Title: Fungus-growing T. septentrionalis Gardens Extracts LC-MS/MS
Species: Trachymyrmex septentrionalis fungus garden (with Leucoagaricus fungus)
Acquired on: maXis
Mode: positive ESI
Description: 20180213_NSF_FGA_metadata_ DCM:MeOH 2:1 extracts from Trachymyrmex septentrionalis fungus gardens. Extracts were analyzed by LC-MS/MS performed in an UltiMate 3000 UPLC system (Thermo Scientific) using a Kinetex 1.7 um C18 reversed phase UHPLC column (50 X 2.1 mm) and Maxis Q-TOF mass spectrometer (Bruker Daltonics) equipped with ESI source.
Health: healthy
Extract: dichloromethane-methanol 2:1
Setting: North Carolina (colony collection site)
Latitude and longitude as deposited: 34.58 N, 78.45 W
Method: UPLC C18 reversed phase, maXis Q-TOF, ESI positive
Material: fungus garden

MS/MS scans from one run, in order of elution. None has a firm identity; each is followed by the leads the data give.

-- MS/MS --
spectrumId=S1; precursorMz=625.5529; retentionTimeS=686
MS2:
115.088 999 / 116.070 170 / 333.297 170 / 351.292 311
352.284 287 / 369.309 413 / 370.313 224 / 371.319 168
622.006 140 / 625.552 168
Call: Tentative composition C37H73N2O5+. Likely class: Carboxylic acids and derivatives. Estimated probability 0.60.
Candidates for C37H72N2O5 [M+H]+, with the chance of each: CCCCCCCCCCCCCCCC(=O)OC(CCCCCCCC)CCCCCCC(=O)NC(CCCN)C(=O)O 0.18 | CCCCCCCCCCCCCCCC(=O)OC(CCCCCCCCCCCCC)CC(=O)NC(CCCN)C(=O)O 0.13 | other 0.69
Peak formulas, by exact mass: m/z 115.088 C5H11N2O+ | m/z 116.070 C5H10NO2+ | m/z 351.292 C22H39O3+ | m/z 352.284 C21H38NO3+ | m/z 369.309 C21H41N2O3+ | m/z 625.552 C37H73N2O5+ (precursor)

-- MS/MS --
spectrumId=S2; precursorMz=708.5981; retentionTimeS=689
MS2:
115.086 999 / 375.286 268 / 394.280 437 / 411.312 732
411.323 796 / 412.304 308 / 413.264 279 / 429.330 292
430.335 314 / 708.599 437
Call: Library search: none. No formula scored well. By mass alone: 115.086 C5H11N2O+.

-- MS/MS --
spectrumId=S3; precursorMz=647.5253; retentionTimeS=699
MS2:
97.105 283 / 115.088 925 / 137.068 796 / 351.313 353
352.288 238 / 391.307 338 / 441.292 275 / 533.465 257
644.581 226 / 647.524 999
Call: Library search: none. No formula scored well. By mass alone: 115.088 C5H11N2O+.

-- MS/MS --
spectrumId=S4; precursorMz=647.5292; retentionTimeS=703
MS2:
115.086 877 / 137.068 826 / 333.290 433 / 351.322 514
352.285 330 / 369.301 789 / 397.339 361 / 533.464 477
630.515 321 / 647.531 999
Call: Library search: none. No formula scored well. By mass alone: 115.086 C5H11N2O+.

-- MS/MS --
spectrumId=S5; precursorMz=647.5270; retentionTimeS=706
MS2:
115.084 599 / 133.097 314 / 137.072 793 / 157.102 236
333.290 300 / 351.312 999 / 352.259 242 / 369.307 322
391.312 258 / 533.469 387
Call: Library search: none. No formula scored well. By mass alone: 157.102 C12H13+, 133.097 C5H13N2O2+.

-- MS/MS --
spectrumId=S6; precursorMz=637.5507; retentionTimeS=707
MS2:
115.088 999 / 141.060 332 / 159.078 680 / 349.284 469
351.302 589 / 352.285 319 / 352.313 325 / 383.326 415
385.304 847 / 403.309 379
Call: Tentative composition C38H73N2O5+. Estimated probability 0.65.
Candidates for C38H72N2O5 [M+H]+, with the chance of each: CCCCCCCC=CCCCCCCCC(=O)OC(CCCCCCCC)CCCCCCC(=O)NC(CCCN)C(=O)O 0.14 | CCCCCCC=CCCCCCCCC(=O)OC(CCCCCCCC)CCCCCCCC(=O)NC(CCCN)C(=O)O 0.08 | CCCCCC=CCCCCCCCC(=O)OC(CCCCCCCCC)CCCCCCCC(=O)NC(CCCN)C(=O)O 0.04 | other 0.74
Peak formulas, by exact mass: m/z 159.078 C6H11N2O3+ | m/z 349.284 C21H37N2O2+ | m/z 351.302 C21H39N2O2+ | m/z 352.285 C21H38NO3+ | m/z 383.326 C22H43N2O3+ | m/z 385.304 C21H41N2O4+

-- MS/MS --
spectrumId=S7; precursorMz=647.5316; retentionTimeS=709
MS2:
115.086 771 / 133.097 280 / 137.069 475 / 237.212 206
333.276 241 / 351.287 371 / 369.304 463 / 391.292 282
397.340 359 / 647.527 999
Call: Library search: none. No formula scored well. By mass alone: 115.086 C5H11N2O+.

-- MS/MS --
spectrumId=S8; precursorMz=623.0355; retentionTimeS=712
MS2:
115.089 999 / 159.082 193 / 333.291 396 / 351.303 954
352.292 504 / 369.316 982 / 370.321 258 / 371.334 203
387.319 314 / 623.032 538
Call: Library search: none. No formula scored well.

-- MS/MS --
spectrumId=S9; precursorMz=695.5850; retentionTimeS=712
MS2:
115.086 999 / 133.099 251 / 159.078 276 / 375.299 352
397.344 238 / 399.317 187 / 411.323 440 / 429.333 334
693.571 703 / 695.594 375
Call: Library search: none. No formula scored well. By mass alone: 115.086 C5H11N2O+.

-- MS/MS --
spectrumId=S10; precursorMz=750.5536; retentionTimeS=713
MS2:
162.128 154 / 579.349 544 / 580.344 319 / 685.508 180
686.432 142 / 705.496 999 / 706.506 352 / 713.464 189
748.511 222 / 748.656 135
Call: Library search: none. No formula scored well. Mass differences fit C2H7N to 705.496. By mass alone: 162.128 C11H16N+.

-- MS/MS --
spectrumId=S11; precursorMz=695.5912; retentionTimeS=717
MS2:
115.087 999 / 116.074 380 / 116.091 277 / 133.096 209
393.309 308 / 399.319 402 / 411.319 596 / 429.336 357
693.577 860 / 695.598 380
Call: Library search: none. No formula scored well. By mass alone: 115.087 C5H11N2O+.

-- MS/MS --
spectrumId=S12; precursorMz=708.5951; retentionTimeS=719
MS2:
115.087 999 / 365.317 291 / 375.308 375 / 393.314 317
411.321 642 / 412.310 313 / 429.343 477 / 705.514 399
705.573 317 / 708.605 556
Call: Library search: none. No formula scored well. By mass alone: 115.087 C5H11N2O+.

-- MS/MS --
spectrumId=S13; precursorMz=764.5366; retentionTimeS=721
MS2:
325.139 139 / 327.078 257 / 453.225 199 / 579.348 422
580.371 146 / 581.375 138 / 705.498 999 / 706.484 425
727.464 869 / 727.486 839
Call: Tentative composition C40H79NO10P+. A better scan would help confirm this.

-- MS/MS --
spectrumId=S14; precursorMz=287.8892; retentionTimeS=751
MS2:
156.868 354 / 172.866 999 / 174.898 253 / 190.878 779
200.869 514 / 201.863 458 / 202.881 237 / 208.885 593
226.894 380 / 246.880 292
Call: Tentative composition C4H5Cl2KNO5S+. A better scan would help confirm this. Some main peaks are unassigned, so the spectrum may be mixed.

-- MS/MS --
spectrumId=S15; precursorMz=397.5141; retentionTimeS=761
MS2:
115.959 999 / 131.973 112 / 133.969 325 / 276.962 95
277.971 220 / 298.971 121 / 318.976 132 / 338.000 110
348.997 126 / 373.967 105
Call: Reads as inorganic or metal-containing ion. A better scan would help confirm this. Estimated probability 0.75.
